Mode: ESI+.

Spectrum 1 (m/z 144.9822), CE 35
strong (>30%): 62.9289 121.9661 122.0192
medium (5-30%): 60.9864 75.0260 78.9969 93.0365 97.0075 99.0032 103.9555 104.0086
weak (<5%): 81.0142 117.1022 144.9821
Likely inorganic or metal-containing ion. The spectrum may be mixed. tR 12.2 min.

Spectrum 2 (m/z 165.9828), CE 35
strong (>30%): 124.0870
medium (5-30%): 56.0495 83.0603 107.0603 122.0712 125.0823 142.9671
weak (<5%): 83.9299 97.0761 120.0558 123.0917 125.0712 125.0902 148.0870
No confident formula. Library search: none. The spectrum may be mixed. tR 11.1 min.

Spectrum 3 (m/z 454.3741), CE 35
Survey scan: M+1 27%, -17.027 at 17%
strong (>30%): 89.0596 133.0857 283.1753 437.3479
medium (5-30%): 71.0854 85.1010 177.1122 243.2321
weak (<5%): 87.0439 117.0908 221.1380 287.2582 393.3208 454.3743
Tentatively CCCCCCCCCCCOCCOCCOCCOCCOCCOCCO or a related isomer (C23H48O7, [M+NH4]+). tR 9.4 min.
Peak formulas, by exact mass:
- 71.0854 C5H11+
- 85.1010 C6H13+
- 87.0439 C4H7O2+
- 89.0596 C4H9O2+
- 117.0908 C6H13O2+
- 133.0857 C6H13O3+
- 177.1122 C8H17O4+
- 243.2321 C15H31O2+
- 283.1753 C12H27O7+ (loss of C11H25N)
- 437.3479 C23H49O7+ (loss of NH3)
- 454.3743 precursor
Candidates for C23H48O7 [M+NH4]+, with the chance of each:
- CCCCCCCCCCCOCCOCCOCCOCCOCCOCCO: 65%
- something else: 35%

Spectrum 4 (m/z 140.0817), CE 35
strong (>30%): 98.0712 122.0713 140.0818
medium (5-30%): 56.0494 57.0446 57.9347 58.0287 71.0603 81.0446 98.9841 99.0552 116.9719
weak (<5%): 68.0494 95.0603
C6H10N3O+; most likely C6H9N3O as [M+H]+. No structure assigned. The spectrum may be mixed. tR 11.6 min.
Peak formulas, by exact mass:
- 56.0494 C3H6N+ (loss of C3H4N2O)
- 57.0446 C2H5N2+ (loss of C4H5NO)
- 58.0287 C2H4NO+ (loss of C4H6N2)
- 68.0494 C4H6N+ (loss of C2H4N2O)
- 71.0603 C3H7N2+ (loss of C3H3NO)
- 81.0446 C4H5N2+ (loss of C2H5NO)
- 95.0603 C5H7N2+ (loss of CH3NO)
- 98.0712 C4H8N3+ (loss of C2H2O)
- 99.0552 C4H7N2O+ (loss of C2H3N)
- 122.0713 C6H8N3+ (loss of H2O)
- 140.0818 precursor

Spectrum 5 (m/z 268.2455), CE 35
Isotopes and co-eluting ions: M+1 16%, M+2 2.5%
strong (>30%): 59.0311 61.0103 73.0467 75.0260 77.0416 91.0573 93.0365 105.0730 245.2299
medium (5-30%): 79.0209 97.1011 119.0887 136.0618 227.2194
No confident formula. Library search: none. tR 14.5 min.

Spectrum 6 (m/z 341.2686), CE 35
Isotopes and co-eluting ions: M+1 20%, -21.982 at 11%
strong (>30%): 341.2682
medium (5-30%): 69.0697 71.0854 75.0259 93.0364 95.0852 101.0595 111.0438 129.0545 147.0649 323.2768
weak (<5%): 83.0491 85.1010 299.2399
Best ion formula, uncertain: C20H37O4+. tR 9.6 min.
Peak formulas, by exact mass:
- 69.0697 C5H9+
- 71.0854 C5H11+
- 83.0491 C5H7O+
- 85.1010 C6H13+
- 95.0852 C7H11+
- 101.0595 C5H9O2+
- 111.0438 C6H7O2+
- 129.0545 C6H9O3+
- 147.0649 C6H11O4+ (loss of C14H26)
- 341.2682 precursor

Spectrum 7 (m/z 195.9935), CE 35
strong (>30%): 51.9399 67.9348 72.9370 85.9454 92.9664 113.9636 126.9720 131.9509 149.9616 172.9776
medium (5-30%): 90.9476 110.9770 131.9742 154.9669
Likely inorganic or metal-containing ion. tR 12.2 min.

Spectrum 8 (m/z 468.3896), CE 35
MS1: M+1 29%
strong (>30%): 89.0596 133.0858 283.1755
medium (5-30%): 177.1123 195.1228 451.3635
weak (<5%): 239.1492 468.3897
C24H54NO7+; most likely C24H50O7 as [M+NH4]+. No structure assigned. Class: Organooxygen compounds. tR 9.6 min.
Peak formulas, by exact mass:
- 195.1228 C8H19O5+
- 283.1755 C12H27O7+ (loss of C12H27N)
- 451.3635 C24H51O7+ (loss of NH3)
- 468.3897 precursor
Candidates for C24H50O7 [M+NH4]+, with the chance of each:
- Hexaethylene glycol monododecyl ether, CCCCCCCCCCCCOCCOCCOCCOCCOCCOCCO: 38%
- CCCCCCCCCCC(C)OCCOCCOCCOCCOCCOCCO (in silico): 5%
- something else: 57%

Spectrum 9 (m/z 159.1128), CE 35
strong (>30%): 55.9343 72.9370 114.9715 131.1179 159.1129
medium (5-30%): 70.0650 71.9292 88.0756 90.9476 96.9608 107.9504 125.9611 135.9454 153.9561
Tentatively 4-(2-hydroxyethyl)piperazine-1-carbaldehyde, O=CN1CCN(CCO)CC1 or a related isomer (C7H14N2O2, [M+H]+). Much of the strong signal is not assigned to this ion. The spectrum may be mixed. tR 13.3 min.

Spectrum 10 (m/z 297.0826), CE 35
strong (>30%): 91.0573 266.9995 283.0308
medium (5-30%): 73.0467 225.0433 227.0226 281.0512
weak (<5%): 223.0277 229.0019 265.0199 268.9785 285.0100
Likely siloxane background ion. tR 14.7 min.

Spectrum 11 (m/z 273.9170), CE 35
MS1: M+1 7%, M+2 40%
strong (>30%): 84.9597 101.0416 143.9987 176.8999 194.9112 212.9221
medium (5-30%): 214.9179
Likely inorganic or metal-containing ion. tR 12.1 min.

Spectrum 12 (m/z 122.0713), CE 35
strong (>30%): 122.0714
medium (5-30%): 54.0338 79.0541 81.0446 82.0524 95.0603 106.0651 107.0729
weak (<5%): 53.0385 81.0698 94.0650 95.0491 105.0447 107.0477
Ion formula C6H8N3+; adduct and structure open. Class: Azoles. The spectrum may be mixed. tR 10.5 min.
Peak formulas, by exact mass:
- 53.0385 C4H5+ (loss of C2H3N3)
- 54.0338 C3H4N+ (loss of C3H4N2)
- 81.0446 C4H5N2+ (loss of C2H3N)
- 95.0603 C5H7N2+ (loss of HCN)
- 105.0447 C6H5N2+ (loss of NH3)
- 122.0714 precursor

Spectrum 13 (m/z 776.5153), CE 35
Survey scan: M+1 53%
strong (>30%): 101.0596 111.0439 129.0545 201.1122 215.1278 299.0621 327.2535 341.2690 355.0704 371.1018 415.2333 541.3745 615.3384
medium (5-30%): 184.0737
C40H74NO13+; most likely C40H70O13 as [M+NH4]+. No structure assigned. tR 10.0 min.
Peak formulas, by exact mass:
- 101.0596 C5H9O2+
- 111.0439 C6H7O2+
- 129.0545 C6H9O3+
- 184.0737 C9H12O4+•
- 201.1122 C10H17O4+
- 215.1278 C11H19O4+
- 327.2535 C19H35O4+
- 341.2690 C20H37O4+
- 415.2333 C21H35O8+
- 541.3745 C30H53O8+

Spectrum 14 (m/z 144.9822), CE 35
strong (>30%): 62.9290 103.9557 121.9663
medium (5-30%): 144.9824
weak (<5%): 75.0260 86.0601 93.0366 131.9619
Likely inorganic or metal-containing ion. This scan alone may not settle the call. tR 10.9 min.

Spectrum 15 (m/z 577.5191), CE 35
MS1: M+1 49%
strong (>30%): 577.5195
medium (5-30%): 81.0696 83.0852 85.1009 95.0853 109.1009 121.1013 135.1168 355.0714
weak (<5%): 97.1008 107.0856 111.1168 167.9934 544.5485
C37H69O4+; most likely C37H70O5 as [M+H-H2O]+. No structure assigned. Class: Glycerolipids. tR 10.7 min.
Peak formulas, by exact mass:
- 81.0696 C6H9+
- 83.0852 C6H11+
- 85.1009 C6H13+
- 95.0853 C7H11+
- 97.1008 C7H13+
- 107.0856 C8H11+
- 109.1009 C8H13+
- 111.1168 C8H15+
- 121.1013 C9H13+
- 135.1168 C10H15+
- 577.5195 precursor

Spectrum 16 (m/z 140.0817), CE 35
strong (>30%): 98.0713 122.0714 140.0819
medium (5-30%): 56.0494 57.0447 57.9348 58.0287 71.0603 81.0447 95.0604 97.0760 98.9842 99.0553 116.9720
C6H10N3O+; most likely C6H9N3O as [M+H]+. No structure assigned. The spectrum may be mixed. tR 9.8 min.
Peak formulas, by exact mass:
- 56.0494 C3H6N+ (loss of C3H4N2O)
- 57.0447 C2H5N2+ (loss of C4H5NO)
- 58.0287 C2H4NO+ (loss of C4H6N2)
- 71.0603 C3H7N2+ (loss of C3H3NO)
- 81.0447 C4H5N2+ (loss of C2H5NO)
- 95.0604 C5H7N2+ (loss of CH3NO)
- 97.0760 C5H9N2+ (loss of HNCO)
- 98.0713 C4H8N3+ (loss of C2H2O)
- 99.0553 C4H7N2O+ (loss of C2H3N)
- 122.0714 C6H8N3+ (loss of H2O)
- 140.0819 precursor

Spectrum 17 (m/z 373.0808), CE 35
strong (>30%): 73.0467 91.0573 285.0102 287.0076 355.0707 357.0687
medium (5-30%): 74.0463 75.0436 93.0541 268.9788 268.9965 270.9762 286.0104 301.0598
Likely siloxane background ion. The spectrum may be mixed. tR 14.3 min.

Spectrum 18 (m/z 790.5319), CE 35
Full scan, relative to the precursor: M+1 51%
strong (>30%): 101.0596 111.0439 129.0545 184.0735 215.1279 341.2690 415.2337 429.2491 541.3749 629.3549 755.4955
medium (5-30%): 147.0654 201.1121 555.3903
Losses from the precursor: H2O + NH3 to 755.4955. Small ions: 147.0654 C6H11O4+, 129.0545 C6H9O3+, 111.0439 C6H7O2+, 101.0596 C5H9O2+. No confident formula. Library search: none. tR 10.2 min.

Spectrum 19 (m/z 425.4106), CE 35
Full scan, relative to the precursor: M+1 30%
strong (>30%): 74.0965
Small ions: 74.0965 C4H12N+. Tentative formulas, best first: C26H53N2O2+ (42% of fragment height). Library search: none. tR 9.9 min.

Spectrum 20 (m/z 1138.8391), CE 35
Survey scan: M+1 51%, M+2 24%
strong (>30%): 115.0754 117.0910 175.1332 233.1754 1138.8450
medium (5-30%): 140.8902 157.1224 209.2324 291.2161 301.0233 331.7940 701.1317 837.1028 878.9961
Tentatively CC(O)COC(C)COC(C)COC(C)COC(C)COC(C)COC(C)COC(C)COC(C)COC(C)COC(C)COC(C)COC(C)COC(C)COC(C)COC(C)COC(C)COC(C)COC(C)CO (C57H116O20, [M+NH4]+). tR 9.9 min.
Peak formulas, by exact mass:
- 115.0754 C6H11O2+
- 117.0910 C6H13O2+
- 157.1224 C9H17O2+
- 175.1332 C9H19O3+
- 233.1754 C12H25O4+
- 291.2161 C15H31O5+
- 1138.8450 precursor
Candidates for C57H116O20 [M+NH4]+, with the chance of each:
- CC(O)COC(C)COC(C)COC(C)COC(C)COC(C)COC(C)COC(C)COC(C)COC(C)COC(C)COC(C)COC(C)COC(C)COC(C)COC(C)COC(C)COC(C)COC(C)CO: 65%
- something else: 35%

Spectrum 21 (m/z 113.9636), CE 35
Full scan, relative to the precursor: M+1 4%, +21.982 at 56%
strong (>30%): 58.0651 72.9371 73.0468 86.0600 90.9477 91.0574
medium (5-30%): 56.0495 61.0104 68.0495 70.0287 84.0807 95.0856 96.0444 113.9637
No confident formula. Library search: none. tR 14.6 min.

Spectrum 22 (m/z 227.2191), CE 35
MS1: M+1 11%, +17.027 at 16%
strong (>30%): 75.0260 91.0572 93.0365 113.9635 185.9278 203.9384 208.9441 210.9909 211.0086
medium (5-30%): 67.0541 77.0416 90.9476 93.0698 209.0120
No confident formula. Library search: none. tR 14.2 min.

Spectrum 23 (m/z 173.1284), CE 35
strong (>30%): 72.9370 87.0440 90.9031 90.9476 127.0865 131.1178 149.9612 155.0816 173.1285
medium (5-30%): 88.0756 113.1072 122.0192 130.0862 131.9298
Ion formula C8H17N2O2+; adduct and structure open. This scan alone may not settle the call. The spectrum may be mixed. tR 13.5 min.

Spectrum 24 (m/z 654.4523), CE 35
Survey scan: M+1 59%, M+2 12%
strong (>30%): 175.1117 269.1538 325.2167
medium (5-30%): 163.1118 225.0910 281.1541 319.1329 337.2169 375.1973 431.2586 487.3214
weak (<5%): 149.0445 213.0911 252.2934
Tentatively CC(C)(C)c1ccc(O)c(Cc2cc(C(C)(C)C)cc(Cc3cc(C(C)(C)C)cc(Cc4cc(C(C)(C)C)ccc4O)c3O)c2O)c1 or a related isomer (C43H56O4, [M+NH4]+). tR 11.0 min.
Peak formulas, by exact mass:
- 163.1118 C11H15O+
- 175.1117 C12H15O+
- 213.0911 C14H13O2+
- 225.0910 C15H13O2+
- 269.1538 C18H21O2+
- 281.1541 C19H21O2+
- 319.1329 C21H19O3+
- 325.2167 C22H29O2+
- 337.2169 C23H29O2+
- 431.2586 C29H35O3+
- 487.3214 C33H43O3+ (loss of C10H17NO)
Candidates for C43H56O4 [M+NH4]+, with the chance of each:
- CC(C)(C)c1ccc(O)c(Cc2cc(C(C)(C)C)cc(Cc3cc(C(C)(C)C)cc(Cc4cc(C(C)(C)C)ccc4O)c3O)c2O)c1: 15%
- CC(C)(C)c1cc(Cc2ccc(O)c(C(C)(C)C)c2)c(O)c(Cc2cc(C(C)(C)C)cc(Cc3ccc(O)c(C(C)(C)C)c3)c2O)c1: 6%
- CC(C)(C)c1cc(C(c2ccc(O)c(C(C)(C)C)c2)C(C)(c2ccc(O)c(C(C)(C)C)c2)c2ccc(O)c(C(C)(C)C)c2)ccc1O: 4%
- something else: 75%

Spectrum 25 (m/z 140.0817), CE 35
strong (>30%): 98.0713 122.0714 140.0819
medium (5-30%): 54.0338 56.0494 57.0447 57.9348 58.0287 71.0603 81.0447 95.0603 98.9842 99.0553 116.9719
C6H10N3O+; most likely C6H9N3O as [M+H]+. No structure assigned. The spectrum may be mixed. tR 10.8 min.
Peak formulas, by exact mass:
- 54.0338 C3H4N+ (loss of C3H6N2O)
- 56.0494 C3H6N+ (loss of C3H4N2O)
- 57.0447 C2H5N2+ (loss of C4H5NO)
- 58.0287 C2H4NO+ (loss of C4H6N2)
- 71.0603 C3H7N2+ (loss of C3H3NO)
- 81.0447 C4H5N2+ (loss of C2H5NO)
- 95.0603 C5H7N2+ (loss of CH3NO)
- 98.0713 C4H8N3+ (loss of C2H2O)
- 99.0553 C4H7N2O+ (loss of C2H3N)
- 122.0714 C6H8N3+ (loss of H2O)
- 140.0819 precursor

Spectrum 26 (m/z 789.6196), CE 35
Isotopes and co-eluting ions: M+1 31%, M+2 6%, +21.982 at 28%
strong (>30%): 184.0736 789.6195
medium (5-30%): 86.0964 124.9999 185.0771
[M+H]+ of PC 36:1, C44H86NO8P. What was isolated is the M+1 isotope of that ion. tR 12.0 min.

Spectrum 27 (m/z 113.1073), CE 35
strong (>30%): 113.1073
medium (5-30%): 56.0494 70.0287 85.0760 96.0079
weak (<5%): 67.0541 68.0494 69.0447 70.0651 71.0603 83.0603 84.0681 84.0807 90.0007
Tentatively 1,4-Diazabicyclo[2.2.2]octane, C1CN2CCN1CC2 or a related isomer (C6H12N2, [M+H]+). The spectrum may be mixed. tR 12.7 min.
Peak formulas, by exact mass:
- 56.0494 C3H6N+ (loss of C3H7N)
- 67.0541 C5H7+ (loss of CH6N2)
- 68.0494 C4H6N+ (loss of C2H7N)
- 69.0447 C3H5N2+ (loss of C3H8)
- 70.0651 C4H8N+ (loss of C2H5N)
- 71.0603 C3H7N2+ (loss of C3H6)
- 83.0603 C4H7N2+ (loss of C2H6)
- 84.0807 C5H10N+ (loss of CH3N)
- 85.0760 C4H9N2+ (loss of C2H4)
- 113.1073 precursor
Candidates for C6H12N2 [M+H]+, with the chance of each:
- 1,4-Diazabicyclo[2.2.2]octane, C1CN2CCN1CC2: 37%
- something else: 63%

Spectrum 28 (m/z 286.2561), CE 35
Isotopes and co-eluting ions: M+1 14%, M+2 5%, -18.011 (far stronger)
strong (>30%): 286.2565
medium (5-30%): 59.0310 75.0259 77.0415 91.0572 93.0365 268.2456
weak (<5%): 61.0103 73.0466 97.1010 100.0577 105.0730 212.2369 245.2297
Losses from the precursor: H2O to 268.2456. Small ions: 97.1010 C7H13+. No confident formula. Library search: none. tR 10.5 min.

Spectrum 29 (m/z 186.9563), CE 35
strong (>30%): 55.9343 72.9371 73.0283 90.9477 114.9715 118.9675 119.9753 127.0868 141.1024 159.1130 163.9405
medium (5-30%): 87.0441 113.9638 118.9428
Likely inorganic or metal-containing ion. tR 12.6 min.

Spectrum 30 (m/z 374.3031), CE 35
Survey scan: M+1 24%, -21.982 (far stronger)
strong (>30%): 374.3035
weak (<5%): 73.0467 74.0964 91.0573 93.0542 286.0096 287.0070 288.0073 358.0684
Ion formula C22H41NNaO2+; adduct and structure open. Another ion of the same compound would help confirm this. tR 9.9 min.

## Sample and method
Source: Homo sapiens
Mass spectrometer: Thermo Orbitrap Fusion Lumos Tribrid
Sample metadata: method: reversed-phase positive mode; clinical group: leukemia; material: pre-infusion CD19 CAR-T cells; sample source: CAR-T cells; outcome: Long term responders
Data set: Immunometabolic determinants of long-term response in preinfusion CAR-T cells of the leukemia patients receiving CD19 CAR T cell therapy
